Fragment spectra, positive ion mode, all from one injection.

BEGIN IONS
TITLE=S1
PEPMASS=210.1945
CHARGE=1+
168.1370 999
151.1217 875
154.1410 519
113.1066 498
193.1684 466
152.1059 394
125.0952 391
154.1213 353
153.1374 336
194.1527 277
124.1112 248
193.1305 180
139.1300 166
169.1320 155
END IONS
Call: Composition C12H24N3+; not identified further. A better scan would help confirm this. Much of the strong signal is not assigned to this ion. RT = 5278 s

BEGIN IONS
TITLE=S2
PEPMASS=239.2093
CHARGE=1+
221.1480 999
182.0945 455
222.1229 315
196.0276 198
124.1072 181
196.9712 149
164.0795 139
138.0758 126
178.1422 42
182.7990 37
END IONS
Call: Composition C14H27N2O+; not identified further. A better scan would help confirm this. Much of the strong signal is not assigned to this ion. RT = 5285 s

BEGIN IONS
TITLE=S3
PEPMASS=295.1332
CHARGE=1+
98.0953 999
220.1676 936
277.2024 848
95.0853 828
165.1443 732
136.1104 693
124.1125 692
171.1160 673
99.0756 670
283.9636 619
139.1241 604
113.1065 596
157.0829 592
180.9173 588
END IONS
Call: Likely siloxane background ion. A better scan would help confirm this. RT = 5286 s

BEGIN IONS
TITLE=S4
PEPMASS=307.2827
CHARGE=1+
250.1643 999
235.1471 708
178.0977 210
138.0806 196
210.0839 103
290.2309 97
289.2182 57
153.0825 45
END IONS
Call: Composition C18H35N4+; not identified further. A better scan would help confirm this. Much of the strong signal is not assigned to this ion. RT = 5290 s

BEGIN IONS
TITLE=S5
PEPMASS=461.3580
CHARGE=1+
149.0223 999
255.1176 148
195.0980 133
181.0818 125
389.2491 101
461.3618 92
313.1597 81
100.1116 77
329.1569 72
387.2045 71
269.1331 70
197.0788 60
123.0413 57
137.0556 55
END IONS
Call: Likely formula C29H48O4 ([M+H]+, ion C29H49O4+). Class: Benzene and substituted derivatives. RT = 5317 s.
Peak formulas, by exact mass: m/z 149.0223 C8H5O3+; m/z 197.0788 C10H13O4+; m/z 461.3618 precursor
Ranked candidates for C29H48O4 [M+H]+: 0.20 1-O-decyl 2-O-undecyl benzene-1,2-dicarboxylate, CCCCCCCCCCCOC(=O)c1ccccc1C(=O)OCCCCCCCCCC; 0.07 2-henicosoxycarbonylbenzoic acid, CCCCCCCCCCCCCCCCCCCCCOC(=O)c1ccccc1C(=O)O; 0.73 something else

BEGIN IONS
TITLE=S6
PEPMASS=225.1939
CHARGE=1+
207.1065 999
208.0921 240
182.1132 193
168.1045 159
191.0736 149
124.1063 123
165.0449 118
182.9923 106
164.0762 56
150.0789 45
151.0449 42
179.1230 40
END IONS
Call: Composition C13H25N2O+; not identified further. A better scan would help confirm this. Much of the strong signal is not assigned to this ion. RT = 5319 s

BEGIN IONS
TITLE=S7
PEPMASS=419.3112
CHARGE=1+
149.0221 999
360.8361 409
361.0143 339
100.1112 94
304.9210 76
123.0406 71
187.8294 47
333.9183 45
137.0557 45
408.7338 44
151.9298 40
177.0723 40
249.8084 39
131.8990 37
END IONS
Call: [M+H]+ of C26H42O4; a weak lead is Diisononyl phthalate, CC(C)CCCCCCOC(=O)c1ccccc1C(=O)OCCCCCCC(C)C or something close to it. RT = 5326 s.
Peak formulas, by exact mass: m/z 149.0221 C8H5O3+
Ranked candidates for C26H42O4 [M+H]+: 0.24 Diisononyl phthalate, CC(C)CCCCCCOC(=O)c1ccccc1C(=O)OCCCCCCC(C)C; 0.76 something else

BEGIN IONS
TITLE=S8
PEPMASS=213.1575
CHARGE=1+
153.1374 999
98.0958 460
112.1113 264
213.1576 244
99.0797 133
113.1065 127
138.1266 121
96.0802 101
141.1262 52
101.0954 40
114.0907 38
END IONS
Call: Likely formula C11H20N2O2 ([M+H]+, ion C11H21N2O2+). RT = 5327 s.
Peak formulas, by exact mass: m/z 96.0802 C6H10N+; m/z 98.0958 C6H12N+; m/z 99.0797 C6H11O+; m/z 101.0954 C6H13O+; m/z 112.1113 C7H14N+; m/z 113.1065 C6H13N2+; m/z 138.1266 C9H16N+; m/z 141.1262 C9H17O+; m/z 153.1374 C9H17N2+; m/z 213.1576 precursor

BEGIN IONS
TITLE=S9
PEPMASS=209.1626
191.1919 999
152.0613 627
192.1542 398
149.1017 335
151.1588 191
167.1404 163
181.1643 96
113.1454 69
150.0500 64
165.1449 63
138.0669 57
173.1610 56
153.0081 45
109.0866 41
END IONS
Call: Composition C12H21N2O+; not identified further. A better scan would help confirm this. Much of the strong signal is not assigned to this ion. RT = 5333 s

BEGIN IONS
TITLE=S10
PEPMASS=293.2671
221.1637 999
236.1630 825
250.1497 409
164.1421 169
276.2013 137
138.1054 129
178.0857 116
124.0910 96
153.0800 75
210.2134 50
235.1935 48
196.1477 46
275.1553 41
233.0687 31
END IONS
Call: Composition C17H33N4+; not identified further. A better scan would help confirm this. Much of the strong signal is not assigned to this ion. RT = 5336 s

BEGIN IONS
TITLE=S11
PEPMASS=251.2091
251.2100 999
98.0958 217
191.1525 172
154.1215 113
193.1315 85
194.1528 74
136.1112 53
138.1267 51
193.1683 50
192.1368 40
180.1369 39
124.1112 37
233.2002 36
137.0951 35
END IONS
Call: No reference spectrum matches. Tentative formulas, best first: C15H27N2O+, score 0.89. If right, neutral C15H26N2O, [M+H]+. Assuming C15H27N2O+: fragment formulas: 233.2002 C15H25N2+, 194.1528 C12H20NO+, 193.1683 C12H21N2+, 193.1315 C11H17N2O+, 192.1368 C12H18NO+, 191.1525 C12H19N2+, 180.1369 C11H18NO+, 154.1215 C9H16NO+, 138.1267 C9H16N+, 137.0951 C9H13O+, 136.1112 C9H14N+, 124.1112 C8H14N+, 98.0958 C6H12N+. Neutral losses: H2O to 233.2002, C3H9N to 192.1368. RT = 5347 s

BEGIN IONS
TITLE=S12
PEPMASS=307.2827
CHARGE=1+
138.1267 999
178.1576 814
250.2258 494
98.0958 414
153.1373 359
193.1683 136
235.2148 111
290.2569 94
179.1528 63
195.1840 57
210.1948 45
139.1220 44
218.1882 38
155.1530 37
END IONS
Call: [M+H]+ of C18H34N4; a weak lead is CCC1CC(=NN=C2CC(C)(C)NC(C)(C)C2)CC(C)(C)N1 or something close to it. RT = 5355 s.
Peak formulas, by exact mass: m/z 98.0958 C6H12N+; m/z 138.1267 C9H16N+; m/z 139.1220 C8H15N2+; m/z 153.1373 C9H17N2+; m/z 178.1576 C12H20N+; m/z 179.1528 C11H19N2+; m/z 193.1683 C12H21N2+; m/z 195.1840 C12H23N2+; m/z 210.1948 C12H24N3+; m/z 235.2148 C15H27N2+; m/z 250.2258 C15H28N3+; m/z 290.2569 C18H32N3+
Ranked candidates for C18H34N4 [M+H]+: 0.22 CC1(C)CC(=NN=C2CC(C)(C)NC(C)(C)C2)CC(C)(C)N1; 0.09 CCC1CC(=NN=C2CC(C)(C)NC(C)(C)C2)CC(C)(C)N1; 0.69 something else

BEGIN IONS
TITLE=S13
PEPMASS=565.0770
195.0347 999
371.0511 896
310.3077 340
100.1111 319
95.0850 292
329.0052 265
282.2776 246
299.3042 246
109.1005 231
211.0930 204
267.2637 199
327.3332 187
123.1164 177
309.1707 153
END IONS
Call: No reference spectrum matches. No formula scored well. Low-mass fragments fit 123.1164 C9H15+, 109.1005 C8H13+, 100.1111 C6H14N+, 95.0850 C7H11+. RT = 5363 s

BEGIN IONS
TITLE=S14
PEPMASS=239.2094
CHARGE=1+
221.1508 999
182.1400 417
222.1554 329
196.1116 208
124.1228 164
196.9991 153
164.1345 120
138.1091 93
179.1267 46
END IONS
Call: Composition C14H27N2O+; not identified further. A better scan would help confirm this. Much of the strong signal is not assigned to this ion. RT = 5380 s

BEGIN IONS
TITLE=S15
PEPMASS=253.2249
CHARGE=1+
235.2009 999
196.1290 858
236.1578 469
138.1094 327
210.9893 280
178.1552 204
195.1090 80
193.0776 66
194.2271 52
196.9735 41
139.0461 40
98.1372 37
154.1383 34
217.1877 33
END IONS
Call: Composition C15H29N2O+; not identified further. A better scan would help confirm this. Much of the strong signal is not assigned to this ion. RT = 5380 s

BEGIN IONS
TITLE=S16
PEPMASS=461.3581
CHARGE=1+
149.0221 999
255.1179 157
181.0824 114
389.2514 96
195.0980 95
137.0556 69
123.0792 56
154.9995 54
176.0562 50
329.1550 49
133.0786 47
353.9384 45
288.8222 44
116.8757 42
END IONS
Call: Likely formula C29H48O4 ([M+H]+, ion C29H49O4+). Class: Benzene and substituted derivatives. RT = 5385 s.
Peak formulas, by exact mass: m/z 123.0792 C8H11O+; m/z 149.0221 C8H5O3+
Ranked candidates for C29H48O4 [M+H]+: 0.20 1-O-decyl 2-O-undecyl benzene-1,2-dicarboxylate, CCCCCCCCCCCOC(=O)c1ccccc1C(=O)OCCCCCCCCCC; 0.07 2-henicosoxycarbonylbenzoic acid, CCCCCCCCCCCCCCCCCCCCCOC(=O)c1ccccc1C(=O)O; 0.73 something else

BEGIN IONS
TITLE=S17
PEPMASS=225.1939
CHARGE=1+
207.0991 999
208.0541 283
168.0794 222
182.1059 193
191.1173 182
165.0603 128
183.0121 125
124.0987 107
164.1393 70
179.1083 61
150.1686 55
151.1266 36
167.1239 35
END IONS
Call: Composition C13H25N2O+; not identified further. A better scan would help confirm this. Much of the strong signal is not assigned to this ion. RT = 5387 s

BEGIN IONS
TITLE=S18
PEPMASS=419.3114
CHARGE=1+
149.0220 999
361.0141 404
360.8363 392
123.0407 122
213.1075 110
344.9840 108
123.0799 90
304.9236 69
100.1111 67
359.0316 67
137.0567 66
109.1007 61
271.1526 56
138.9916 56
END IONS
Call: [M+H]+ of C26H42O4; a weak lead is Diisononyl phthalate, CC(C)CCCCCCOC(=O)c1ccccc1C(=O)OCCCCCCC(C)C or something close to it. RT = 5392 s

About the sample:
Source: Mus musculus
Strain: C57BL/6J
Method: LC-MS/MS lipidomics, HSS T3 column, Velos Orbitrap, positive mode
Material: lung
Project: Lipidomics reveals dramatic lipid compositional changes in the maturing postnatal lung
